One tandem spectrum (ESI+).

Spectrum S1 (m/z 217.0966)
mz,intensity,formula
55.054,29,C4H7+ (loss of C8H6N2O2)
70.065,32,C4H8N+ (loss of C8H5NO2)
72.081,100,
79.054,26,C6H7+ (loss of C6H6N2O2)
84.044,27,C4H6NO+ (loss of C8H7NO)
86.096,35,
91.054,55,C7H7+ (loss of C5H6N2O2)
105.070,46,C8H9+ (loss of C4H4N2O2)
111.044,24,C6H7O2+ (loss of C6H6N2)
217.097,53,C12H13N2O2+ (precursor)
Call: Ion formula probably C12H13N2O2+. Eluted at 0.2 min.

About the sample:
Organism or sample type: Mus musculus
MS platform: Q Exactive
Sample metadata: treatment: Trypanosoma cruzi infection; method: C8 reverse phase, positive mode, Q Exactive ddMS2; health: Chagas disease; material: small intestine tissue; setting: jejunum; distance from anus: 25 cm; time: 12 days post infection
Dataset: Mice GIMap Small-Intestine Positive
